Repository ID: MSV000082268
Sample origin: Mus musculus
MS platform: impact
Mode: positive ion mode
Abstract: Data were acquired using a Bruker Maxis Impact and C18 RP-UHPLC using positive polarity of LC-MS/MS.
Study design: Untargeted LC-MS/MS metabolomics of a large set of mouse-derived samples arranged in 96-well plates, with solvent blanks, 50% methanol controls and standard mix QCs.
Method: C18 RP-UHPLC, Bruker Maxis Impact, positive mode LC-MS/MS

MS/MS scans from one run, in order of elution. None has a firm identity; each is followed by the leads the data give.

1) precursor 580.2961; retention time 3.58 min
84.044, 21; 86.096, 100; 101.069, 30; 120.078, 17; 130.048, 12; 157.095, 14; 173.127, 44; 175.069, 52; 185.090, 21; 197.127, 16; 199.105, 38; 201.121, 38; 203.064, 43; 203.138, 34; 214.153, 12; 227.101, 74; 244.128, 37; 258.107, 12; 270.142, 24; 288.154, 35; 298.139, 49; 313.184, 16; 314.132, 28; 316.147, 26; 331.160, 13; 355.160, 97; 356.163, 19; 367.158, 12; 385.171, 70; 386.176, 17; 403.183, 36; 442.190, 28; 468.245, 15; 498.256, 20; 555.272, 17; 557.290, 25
By mass alone: 101.069 C4H9N2O+, 86.096 C5H12N+, 84.044 C4H6NO+. Possible markers: 86.096 (leucine or isoleucine immonium), 84.044 (glutamate or glutamine fragment). Formula: undetermined. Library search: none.

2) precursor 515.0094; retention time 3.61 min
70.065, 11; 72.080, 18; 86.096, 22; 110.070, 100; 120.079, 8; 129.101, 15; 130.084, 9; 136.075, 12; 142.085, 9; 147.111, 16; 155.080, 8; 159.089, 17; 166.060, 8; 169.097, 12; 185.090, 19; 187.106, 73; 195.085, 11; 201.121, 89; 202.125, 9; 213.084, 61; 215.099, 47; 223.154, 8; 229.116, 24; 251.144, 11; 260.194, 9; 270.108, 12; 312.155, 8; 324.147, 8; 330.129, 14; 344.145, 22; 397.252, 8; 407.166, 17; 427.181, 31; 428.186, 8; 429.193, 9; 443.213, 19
By mass alone: 86.096 C5H12N+, 72.080 C4H10N+, 70.065 C4H8N+. Possible markers: 86.096 (leucine or isoleucine immonium). Formula: undetermined. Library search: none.

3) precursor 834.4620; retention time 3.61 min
86.097, 3; 182.080, 7 C9H12NO3+; 185.163, 11 C10H21N2O+; 199.105, 21 C9H15N2O3+; 213.158, 21 C11H21N2O2+; 214.161, 3; 215.137, 6 C10H19N2O3+; 227.101, 49; 228.104, 8; 243.132, 5; 295.163, 14; 296.166, 3; 310.138, 4; 314.205, 14; 328.149, 17; 329.150, 3; 340.186, 42; 341.187, 8; 413.239, 4; 439.255, 4; 441.235, 11; 503.247, 5; 521.260, 100; 522.264, 34; 523.267, 5; 540.301, 7; 622.309, 20 C28H44N7O9+; 623.315, 7; 635.376, 5; 653.386, 16; 654.390, 5; 816.453, 7; 834.461, 34 precursor
Ion formula probably C40H64N7O12+.

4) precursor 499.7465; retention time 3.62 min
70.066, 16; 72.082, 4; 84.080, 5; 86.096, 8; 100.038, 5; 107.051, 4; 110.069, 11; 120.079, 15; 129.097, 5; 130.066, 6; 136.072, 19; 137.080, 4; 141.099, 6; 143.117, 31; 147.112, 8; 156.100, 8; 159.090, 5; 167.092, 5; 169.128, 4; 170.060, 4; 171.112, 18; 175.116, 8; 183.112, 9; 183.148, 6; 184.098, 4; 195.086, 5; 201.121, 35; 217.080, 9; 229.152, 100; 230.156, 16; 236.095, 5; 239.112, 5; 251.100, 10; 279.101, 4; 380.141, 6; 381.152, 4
By mass alone: 120.079 C8H10N+, 86.096 C5H12N+, 70.066 C4H8N+. Possible markers: 70.066 (proline immonium). Formula: undetermined. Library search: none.

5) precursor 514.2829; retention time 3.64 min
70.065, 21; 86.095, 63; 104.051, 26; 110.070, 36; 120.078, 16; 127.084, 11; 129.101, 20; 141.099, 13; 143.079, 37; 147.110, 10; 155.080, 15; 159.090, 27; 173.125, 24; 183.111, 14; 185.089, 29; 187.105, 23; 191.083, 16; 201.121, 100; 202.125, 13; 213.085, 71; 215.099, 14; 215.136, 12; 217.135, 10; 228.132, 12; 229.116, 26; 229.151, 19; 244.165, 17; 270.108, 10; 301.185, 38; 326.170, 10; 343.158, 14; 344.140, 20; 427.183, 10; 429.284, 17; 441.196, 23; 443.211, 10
Ion formula probably C26H44NO7S+. This scan alone may not settle the call.

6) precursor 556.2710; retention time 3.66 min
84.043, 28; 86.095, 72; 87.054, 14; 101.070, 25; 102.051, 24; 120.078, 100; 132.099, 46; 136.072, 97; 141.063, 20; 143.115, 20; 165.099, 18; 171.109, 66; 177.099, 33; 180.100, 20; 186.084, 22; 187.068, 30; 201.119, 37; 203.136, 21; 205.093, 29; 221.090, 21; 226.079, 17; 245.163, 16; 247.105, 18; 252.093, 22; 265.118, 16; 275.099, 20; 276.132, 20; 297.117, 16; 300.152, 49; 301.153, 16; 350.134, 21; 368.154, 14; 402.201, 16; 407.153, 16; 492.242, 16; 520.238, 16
By mass alone: 101.070 C4H9N2O+, 87.054 C3H7N2O+, 86.095 C5H12N+. Possible markers: 86.095 (leucine or isoleucine immonium). Formula: undetermined. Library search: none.

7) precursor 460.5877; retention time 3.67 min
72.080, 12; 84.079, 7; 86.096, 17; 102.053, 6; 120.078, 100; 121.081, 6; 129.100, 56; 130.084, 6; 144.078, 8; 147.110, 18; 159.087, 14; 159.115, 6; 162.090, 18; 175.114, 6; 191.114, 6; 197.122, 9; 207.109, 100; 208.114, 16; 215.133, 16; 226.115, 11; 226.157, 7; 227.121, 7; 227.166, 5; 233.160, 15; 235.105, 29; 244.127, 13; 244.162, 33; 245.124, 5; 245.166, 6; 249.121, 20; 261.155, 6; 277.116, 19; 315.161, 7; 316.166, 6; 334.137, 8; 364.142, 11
By mass alone: 102.053 C4H8NO2+, 86.096 C5H12N+, 84.079 C5H10N+, 72.080 C4H10N+. Possible markers: 86.096 (leucine or isoleucine immonium). Formula: undetermined. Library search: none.

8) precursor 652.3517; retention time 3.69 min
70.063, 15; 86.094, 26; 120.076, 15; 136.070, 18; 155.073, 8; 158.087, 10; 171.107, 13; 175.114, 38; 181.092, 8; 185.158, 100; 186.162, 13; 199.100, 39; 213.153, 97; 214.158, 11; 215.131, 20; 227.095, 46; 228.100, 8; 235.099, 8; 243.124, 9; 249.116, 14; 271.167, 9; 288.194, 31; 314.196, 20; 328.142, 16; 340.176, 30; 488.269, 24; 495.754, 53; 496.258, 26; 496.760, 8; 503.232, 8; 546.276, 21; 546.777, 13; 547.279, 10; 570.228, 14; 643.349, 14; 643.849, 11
By mass alone: 86.094 C5H12N+, 70.063 C4H8N+. Possible markers: 86.094 (leucine or isoleucine immonium), 70.063 (proline immonium). Formula: undetermined. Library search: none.

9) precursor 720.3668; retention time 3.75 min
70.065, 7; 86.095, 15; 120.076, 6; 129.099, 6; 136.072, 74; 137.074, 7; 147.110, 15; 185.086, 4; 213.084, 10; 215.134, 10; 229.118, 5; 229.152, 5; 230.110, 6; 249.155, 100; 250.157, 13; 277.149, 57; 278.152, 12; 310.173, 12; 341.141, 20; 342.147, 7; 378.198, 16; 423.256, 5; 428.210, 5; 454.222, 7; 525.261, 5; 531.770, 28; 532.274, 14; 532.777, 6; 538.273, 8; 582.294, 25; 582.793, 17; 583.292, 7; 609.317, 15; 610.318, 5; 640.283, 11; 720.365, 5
By mass alone: 86.095 C5H12N+, 70.065 C4H8N+. Formula: undetermined. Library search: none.

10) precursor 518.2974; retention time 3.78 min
72.081, 8 C4H10N+; 85.038, 6 C3H5N2O+; 86.094, 10 C5H12N+; 101.071, 5 C4H9N2O+; 120.081, 4; 129.064, 31 C5H9N2O2+; 130.063, 10 C9H8N+; 132.081, 22 C9H10N+; 158.082, 4; 159.089, 25 C10H11N2+; 160.092, 4; 171.113, 4; 175.114, 4; 187.085, 41 C11H11N2O+; 188.089, 3; 197.107, 5 C13H13N2+; 200.141, 4; 215.133, 3; 216.107, 4; 231.167, 8 C11H23N2O3+; 241.126, 4 C10H17N4O3+; 258.156, 12 C15H20N3O+; 260.137, 100 C14H18N3O2+; 261.142, 19; 286.149, 4; 288.133, 47 C15H18N3O3+; 289.137, 6; 387.205, 6 C25H27N2O2+
C26H40N5O6+; most likely C26H39N5O6 as [M+H]+. No structure assigned.
Possible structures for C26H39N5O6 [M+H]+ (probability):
CC(C)CC(NC(=O)C(NC(=O)C(Cc1c[nH]c2ccccc12)NC(=O)C(N)C(C)O)C(C)C)C(=O)O (in silico) (0.05)
CCC(C)C(NC(=O)C(NC(=O)C(Cc1c[nH]c2ccccc12)NC(=O)C(N)C(C)O)C(C)C)C(=O)O (in silico) (0.05)
something else (0.90)

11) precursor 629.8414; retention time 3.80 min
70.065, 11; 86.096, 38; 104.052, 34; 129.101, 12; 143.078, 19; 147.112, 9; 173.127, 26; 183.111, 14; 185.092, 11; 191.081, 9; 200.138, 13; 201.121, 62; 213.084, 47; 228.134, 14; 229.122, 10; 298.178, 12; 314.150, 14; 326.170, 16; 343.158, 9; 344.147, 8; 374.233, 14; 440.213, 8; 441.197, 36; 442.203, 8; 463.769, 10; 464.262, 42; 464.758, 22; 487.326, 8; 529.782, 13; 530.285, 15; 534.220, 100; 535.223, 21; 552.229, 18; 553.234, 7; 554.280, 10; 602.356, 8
By mass alone: 86.096 C5H12N+, 70.065 C4H8N+. Possible markers: 86.096 (leucine or isoleucine immonium). Formula: undetermined. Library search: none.

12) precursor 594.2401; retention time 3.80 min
86.097, 5; 110.069, 5; 120.078, 5; 126.021, 20 C2H8NO3S+; 143.083, 5 C11H11+; 159.089, 8; 187.107, 5; 199.147, 6 C15H19+; 208.060, 26; 215.137, 6; 225.162, 5 C17H21+; 227.143, 18 C13H23OS+; 228.148, 6; 229.155, 6 C16H21O+; 241.154, 5 C17H21O+; 253.158, 10; 283.206, 8 C17H31OS+; 317.227, 16; 335.235, 86; 336.238, 23; 337.251, 8; 350.150, 6; 352.152, 7; 353.246, 23; 354.247, 7; 378.174, 7; 408.217, 5; 460.250, 71; 461.253, 28; 462.261, 8; 463.263, 5; 478.262, 100; 479.264, 28; 480.268, 12; 496.270, 6 C26H42NO6S+ (loss of H2O4S); 572.250, 7
C26H44NO10S2+; most likely C26H43NO10S2 as [M+H]+. No structure assigned. Likely class: Steroids and steroid derivatives.

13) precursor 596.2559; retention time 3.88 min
126.020, 14 C2H8NO3S+; 159.115, 4 C12H15+; 199.146, 5 C15H19+; 208.062, 13 C7H14NO4S+; 209.130, 6 C16H17+; 213.161, 7 C16H21+; 227.141, 13 C16H19O+; 227.178, 6 C17H23+; 241.193, 3; 319.241, 15; 320.243, 4; 337.251, 49; 338.255, 12; 352.157, 3; 462.266, 100; 463.269, 29; 464.268, 7; 480.276, 6
Tentatively 3-Sulfocholyltaurine, CC(CCC(=O)NCCS(=O)(=O)O)C1CCC2C3C(O)CC4CC(OS(=O)(=O)O)CCC4(C)C3CC(O)C12C or a related isomer (C26H45NO10S2, [M+H]+). Likely class: Steroids and steroid derivatives.
Possible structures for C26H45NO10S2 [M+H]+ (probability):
3-Sulfocholyltaurine, CC(CCC(=O)NCCS(=O)(=O)O)C1CCC2C3C(O)CC4CC(OS(=O)(=O)O)CCC4(C)C3CC(O)C12C (0.40)
CC(CCC(=O)NCCS(=O)(=O)O)C1CCC2C3C(OS(=O)(=O)O)CC4CC(O)CCC4(C)C3CC(O)C12C (0.13)
CC(CCC(=O)NCCS(=O)(=O)O)C1CCC2C3C(OS(=O)(=O)O)C(O)C4CC(O)CCC4(C)C3CCC12C (0.06)
something else (0.41)

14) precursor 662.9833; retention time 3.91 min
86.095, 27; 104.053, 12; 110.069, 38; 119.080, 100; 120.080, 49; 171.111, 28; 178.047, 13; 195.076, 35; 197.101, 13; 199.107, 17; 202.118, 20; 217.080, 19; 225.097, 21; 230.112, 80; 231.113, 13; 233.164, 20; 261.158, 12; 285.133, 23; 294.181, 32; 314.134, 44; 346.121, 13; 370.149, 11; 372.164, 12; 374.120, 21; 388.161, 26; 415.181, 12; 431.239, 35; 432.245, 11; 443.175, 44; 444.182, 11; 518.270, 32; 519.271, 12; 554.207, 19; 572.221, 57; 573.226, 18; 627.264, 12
By mass alone: 119.080 C4H11N2O2+, 86.095 C5H12N+. Possible markers: 86.095 (leucine or isoleucine immonium). Formula: undetermined. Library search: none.

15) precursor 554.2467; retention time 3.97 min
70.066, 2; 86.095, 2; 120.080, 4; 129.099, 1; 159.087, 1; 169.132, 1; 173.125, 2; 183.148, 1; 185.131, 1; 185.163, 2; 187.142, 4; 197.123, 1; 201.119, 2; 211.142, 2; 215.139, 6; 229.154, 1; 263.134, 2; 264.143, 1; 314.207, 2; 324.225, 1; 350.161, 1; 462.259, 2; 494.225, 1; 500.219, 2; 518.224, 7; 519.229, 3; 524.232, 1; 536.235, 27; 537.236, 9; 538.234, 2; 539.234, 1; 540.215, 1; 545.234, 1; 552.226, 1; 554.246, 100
Mass differences fit H2O to 536.235, 2 H2O to 518.224. By mass alone: 120.080 C8H10N+, 86.095 C5H12N+, 70.066 C4H8N+. Ranked ion formulas (unconfirmed): C27H37N3NaO8+ 0.28; C29H36N3O8+ 0.11. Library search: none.

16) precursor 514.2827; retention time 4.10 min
126.020, 30 C2H8NO3S+; 145.101, 5 C11H13+; 157.100, 5 C12H13+; 159.116, 7 C12H15+; 183.115, 7 C14H15+; 185.129, 7 C14H17+; 197.131, 7 C15H17+; 199.145, 11 C15H19+; 208.061, 11 C7H14NO4S+; 209.129, 9 C16H17+; 211.146, 9 C16H19+; 213.161, 4 C16H21+; 225.161, 7 C17H21+; 227.141, 27 C16H19O+; 228.146, 4; 235.146, 11 C18H19+; 241.156, 6 C17H21O+; 253.156, 13 C18H21O+; 267.173, 5; 293.225, 5 C19H33S+; 307.242, 7; 317.225, 28; 318.226, 6; 335.236, 100; 336.237, 26; 352.156, 7 C18H26NO4S+; 353.246, 46; 354.250, 14; 371.258, 11 C21H39O3S+; 460.252, 46; 461.254, 12; 462.261, 7; 478.261, 39 C26H40NO5S+ (loss of 2 H2O); 479.264, 13; 496.271, 15 C26H42NO6S+ (loss of H2O); 497.277, 6
Likely 7-oxo-taurodeoxycholate, CC(CCC(=O)NCCS(=O)(=O)O)C1CCC2C3C(=O)CC4CC(O)CCC4(C)C3CC(O)C12C (C26H43NO7S, [M+H]+). Likely class: Steroids and steroid derivatives.
Possible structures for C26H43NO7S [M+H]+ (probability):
7-oxo-taurodeoxycholate, CC(CCC(=O)NCCS(=O)(=O)O)C1CCC2C3C(=O)CC4CC(O)CCC4(C)C3CC(O)C12C (0.70)
something else (0.30)
